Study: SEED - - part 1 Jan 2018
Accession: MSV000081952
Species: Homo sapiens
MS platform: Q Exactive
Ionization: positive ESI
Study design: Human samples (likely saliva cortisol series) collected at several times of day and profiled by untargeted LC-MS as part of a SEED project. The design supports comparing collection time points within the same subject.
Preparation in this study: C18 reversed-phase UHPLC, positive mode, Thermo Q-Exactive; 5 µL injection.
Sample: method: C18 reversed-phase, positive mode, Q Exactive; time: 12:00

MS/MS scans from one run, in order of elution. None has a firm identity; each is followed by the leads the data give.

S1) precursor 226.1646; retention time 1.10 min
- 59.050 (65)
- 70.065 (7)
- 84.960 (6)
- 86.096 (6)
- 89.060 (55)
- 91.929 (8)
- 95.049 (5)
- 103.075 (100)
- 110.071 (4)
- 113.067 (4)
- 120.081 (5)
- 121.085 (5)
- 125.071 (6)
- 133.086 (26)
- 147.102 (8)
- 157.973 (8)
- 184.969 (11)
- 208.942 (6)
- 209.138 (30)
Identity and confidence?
Likely COCCOCCOCCOCCO (C9H20O5, [M+NH4]+). Class: Organooxygen compounds. Confidence 0.76.
Structure candidates for C9H20O5 [M+NH4]+, most likely first: COCCOCCOCCOCCO, p=76% | something else, p=24%
Peak formulas, by exact mass: m/z 209.138 C9H21O5+ loss of NH3 | m/z 147.102 C7H15O3+ loss of C2H9NO2 | m/z 133.086 C6H13O3+ loss of C3H11NO2 | m/z 121.085 C5H13O3+ | m/z 103.075 C5H11O2+ | m/z 95.049 C6H7O+ | m/z 89.060 C4H9O2+ | m/z 59.050 C3H7O+

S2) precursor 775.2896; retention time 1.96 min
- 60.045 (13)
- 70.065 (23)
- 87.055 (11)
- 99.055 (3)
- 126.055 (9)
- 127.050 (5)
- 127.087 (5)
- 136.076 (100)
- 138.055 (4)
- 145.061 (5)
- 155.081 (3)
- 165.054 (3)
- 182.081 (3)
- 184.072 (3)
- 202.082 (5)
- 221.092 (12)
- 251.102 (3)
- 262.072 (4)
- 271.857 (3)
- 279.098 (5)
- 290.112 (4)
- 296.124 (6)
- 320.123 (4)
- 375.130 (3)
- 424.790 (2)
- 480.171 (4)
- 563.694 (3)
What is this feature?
Ion formula probably C33H43N8O14+. Confidence 0.69.
Peak formulas, by exact mass: m/z 296.124 C13H18N3O5+ | m/z 221.092 C11H13N2O3+ | m/z 202.082 C7H12N3O4+ | m/z 145.061 C5H9N2O3+ | m/z 138.055 C7H8NO2+ | m/z 136.076 C8H10NO+ | m/z 127.087 C6H11N2O+ | m/z 127.050 C5H7N2O2+ | m/z 126.055 C6H8NO2+ | m/z 87.055 C3H7N2O+ | m/z 70.065 C4H8N+ | m/z 60.045 C2H6NO+

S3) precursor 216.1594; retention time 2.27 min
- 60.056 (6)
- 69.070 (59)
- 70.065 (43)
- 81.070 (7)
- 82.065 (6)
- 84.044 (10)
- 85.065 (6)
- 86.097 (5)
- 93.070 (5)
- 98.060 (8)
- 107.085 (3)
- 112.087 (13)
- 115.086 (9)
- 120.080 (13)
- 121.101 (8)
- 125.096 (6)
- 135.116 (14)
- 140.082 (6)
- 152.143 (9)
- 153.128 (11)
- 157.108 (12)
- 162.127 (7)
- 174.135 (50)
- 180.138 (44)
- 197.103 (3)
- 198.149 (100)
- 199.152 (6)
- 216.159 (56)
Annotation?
C11H22NO3+; most likely C11H21NO3 as [M+H]+. No structure assigned. Confidence 0.88.
Peak formulas, by exact mass: m/z 216.159 precursor | m/z 198.149 C11H20NO2+ loss of H2O | m/z 180.138 C11H18NO+ loss of 2 H2O | m/z 162.127 C11H16N+ loss of 3 H2O | m/z 153.128 C10H17O+ loss of CH5NO2 | m/z 152.143 C10H18N+ loss of CH2O2 + H2O | m/z 135.116 C10H15+ loss of CH7NO3 | m/z 125.096 C8H13O+ loss of C3H9NO2 | m/z 121.101 C9H13+ loss of C2H9NO3 | m/z 120.080 C8H10N+ loss of C3H12O3 | m/z 98.060 C5H8NO+ | m/z 93.070 C7H9+ | m/z 86.097 C5H12N+ | m/z 85.065 C5H9O+ | m/z 84.044 C4H6NO+ | m/z 82.065 C5H8N+ | m/z 81.070 C6H9+ | m/z 70.065 C4H8N+ | m/z 69.070 C5H9+

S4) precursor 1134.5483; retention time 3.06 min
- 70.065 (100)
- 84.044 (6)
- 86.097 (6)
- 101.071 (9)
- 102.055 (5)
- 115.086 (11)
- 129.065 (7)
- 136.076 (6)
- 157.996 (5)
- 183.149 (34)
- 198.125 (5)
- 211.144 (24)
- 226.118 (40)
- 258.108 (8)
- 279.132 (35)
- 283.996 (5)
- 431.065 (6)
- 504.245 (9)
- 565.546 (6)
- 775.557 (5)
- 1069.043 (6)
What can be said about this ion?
Ion formula probably C54H76N11O16+. Confidence 0.61.
Peak formulas, by exact mass: m/z 258.108 C10H16N3O5+ | m/z 226.118 C10H16N3O3+ | m/z 211.144 C11H19N2O2+ | m/z 183.149 C10H19N2O+ | m/z 136.076 C8H10NO+ | m/z 129.065 C5H9N2O2+ | m/z 115.086 C5H11N2O+ | m/z 102.055 C4H8NO2+ | m/z 101.071 C4H9N2O+ | m/z 86.097 C5H12N+ | m/z 84.044 C4H6NO+ | m/z 70.065 C4H8N+

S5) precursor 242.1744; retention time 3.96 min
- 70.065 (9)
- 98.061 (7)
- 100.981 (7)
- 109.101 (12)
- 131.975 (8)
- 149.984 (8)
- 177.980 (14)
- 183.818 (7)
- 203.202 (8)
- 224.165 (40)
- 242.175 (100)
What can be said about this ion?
Ion formula probably C13H24NO3+. Confidence 0.89.
Peak formulas, by exact mass: m/z 242.175 precursor | m/z 224.165 C13H22NO2+ loss of H2O | m/z 109.101 C8H13+ | m/z 98.061 C5H8NO+ | m/z 70.065 C4H8N+

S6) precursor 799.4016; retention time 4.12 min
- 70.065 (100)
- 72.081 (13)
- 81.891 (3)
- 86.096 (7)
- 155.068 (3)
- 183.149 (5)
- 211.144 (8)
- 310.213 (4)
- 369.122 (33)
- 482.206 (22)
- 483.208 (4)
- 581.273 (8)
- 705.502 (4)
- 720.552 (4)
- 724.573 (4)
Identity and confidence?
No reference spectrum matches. No formula scored well. Small ions: 86.096 C5H12N+, 72.081 C4H10N+, 70.065 C4H8N+. Often a marker: 70.065 (proline immonium); isomers are possible.

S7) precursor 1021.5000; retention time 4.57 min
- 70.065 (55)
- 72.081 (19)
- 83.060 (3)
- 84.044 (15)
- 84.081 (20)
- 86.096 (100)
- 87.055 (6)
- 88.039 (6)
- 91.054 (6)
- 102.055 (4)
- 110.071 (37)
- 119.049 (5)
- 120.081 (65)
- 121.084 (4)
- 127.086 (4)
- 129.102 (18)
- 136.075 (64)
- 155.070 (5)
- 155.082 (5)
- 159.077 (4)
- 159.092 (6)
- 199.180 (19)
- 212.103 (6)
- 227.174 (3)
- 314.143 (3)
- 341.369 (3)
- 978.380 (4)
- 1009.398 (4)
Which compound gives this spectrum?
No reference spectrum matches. No formula scored well. Small ions: 159.092 C10H11N2+, 136.075 C8H10NO+, 129.102 C6H13N2O+, 120.081 C8H10N+, 110.071 C5H8N3+, 91.054 C7H7+, 88.039 C3H6NO2+, 87.055 C3H7N2O+, 86.096 C5H12N+, 84.081 C5H10N+, 84.044 C4H6NO+, 72.081 C4H10N+, 70.065 C4H8N+. Often a marker: 136.075 (tyrosine immonium), 120.081 (phenylalanine immonium), 110.071 (histidine immonium); isomers are possible.

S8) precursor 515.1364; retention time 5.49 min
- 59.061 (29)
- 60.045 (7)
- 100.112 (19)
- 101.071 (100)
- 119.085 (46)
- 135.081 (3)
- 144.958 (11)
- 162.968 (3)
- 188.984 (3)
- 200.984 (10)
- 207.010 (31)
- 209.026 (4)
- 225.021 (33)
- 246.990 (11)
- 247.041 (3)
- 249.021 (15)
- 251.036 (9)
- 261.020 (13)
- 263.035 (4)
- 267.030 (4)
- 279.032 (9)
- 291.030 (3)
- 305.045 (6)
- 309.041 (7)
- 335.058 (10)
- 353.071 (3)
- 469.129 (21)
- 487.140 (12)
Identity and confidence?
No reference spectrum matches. Ranked ion formulas (unconfirmed): C29H24ClN2O5+ (score 0.09, explains 89%). Small ions: 119.085 C9H11+, 101.071 C4H9N2O+, 100.112 C6H14N+, 60.045 C2H6NO+, 59.061 C2H7N2+.

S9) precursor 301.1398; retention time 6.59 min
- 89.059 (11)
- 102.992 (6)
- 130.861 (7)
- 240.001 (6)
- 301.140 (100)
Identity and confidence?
Composition C16H22NaO4+; not identified further. Another ion of the same compound would help confirm this.

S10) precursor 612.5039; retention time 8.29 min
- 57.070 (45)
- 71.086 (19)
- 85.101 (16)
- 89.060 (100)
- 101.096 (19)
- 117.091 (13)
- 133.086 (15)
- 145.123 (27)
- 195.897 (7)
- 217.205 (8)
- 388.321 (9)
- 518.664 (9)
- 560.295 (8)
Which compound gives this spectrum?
[M+NH4]+ of C32H66O9; a weak lead is CCCCCCCCCCCCOCCOCCOCCOCCOCCOCCOCCOCCOCCCC or something close to it. Confidence 0.63.
Structure candidates for C32H66O9 [M+NH4]+, most likely first: CCCCCCCCCCCCOCCOCCOCCOCCOCCOCCOCCOCCOCCCC, p=63% | CCCCCCCCCCCCCCCCOCCOCCOCCOCCOCCOCCOCCOCCO, p=4% | something else, p=33%
Peak formulas, by exact mass: m/z 145.123 C8H17O2+ | m/z 117.091 C6H13O2+ | m/z 101.096 C6H13O+ | m/z 85.101 C6H13+ | m/z 71.086 C5H11+ | m/z 57.070 C4H9+
